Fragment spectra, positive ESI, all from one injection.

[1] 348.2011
79.055 4
93.068 15
95.052 7
95.086 4
105.042 4
107.083 8
108.013 6
133.103 14
149.065 5
151.082 4
151.112 99 C10H15O+
152.113 10
155.104 3
167.140 4
169.123 4
174.072 5
176.913 4
203.023 4
205.089 4
211.132 100 C12H19O3+
212.133 16
213.135 4
229.064 4
239.083 3
267.236 6
271.162 4
273.118 4
288.148 4
Annotation: Ion formula C16H30NO7+; adduct and structure open. A better scan would help confirm this. Confidence 0.90. RT 253 s.

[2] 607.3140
89.059 25
120.080 7 C8H10N+
133.088 21
147.016 8
148.076 43 C9H10NO+
166.085 100 C9H12NO2+
167.093 17 C7H11N4O+
177.114 16
189.046 8
199.136 9
221.137 15
232.123 12 C18H16+•
267.172 9
273.161 8
289.159 7 C21H21O+
291.172 56
293.152 8
295.179 7 C19H23N2O+
311.146 8
314.189 9 C23H24N+
341.151 9
373.212 7 C21H29N2O4+
480.221 13
525.298 8
527.253 8 C32H35N2O5+
605.245 12
605.319 21
607.313 58 C33H43N4O7+ (precursor)
Annotation: C33H43N4O7+; most likely C33H42N4O7 as [M+H]+. No structure assigned. A better scan would help confirm this. Confidence 0.70. RT 253 s.

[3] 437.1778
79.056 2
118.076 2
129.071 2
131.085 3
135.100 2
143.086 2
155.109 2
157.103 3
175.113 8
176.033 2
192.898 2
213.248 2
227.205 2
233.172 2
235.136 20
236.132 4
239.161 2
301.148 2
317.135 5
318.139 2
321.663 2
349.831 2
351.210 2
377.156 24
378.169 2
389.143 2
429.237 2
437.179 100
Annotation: Ion formula C20H30NaO9+; adduct and structure open. A better scan would help confirm this. RT 253 s.

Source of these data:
Organism: Homo sapiens
Acquired on: maXis
Study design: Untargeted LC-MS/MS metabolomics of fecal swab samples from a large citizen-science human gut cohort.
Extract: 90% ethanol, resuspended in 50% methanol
Material: feces
Project: AmericanGut3K dataset
Tags: Fecal
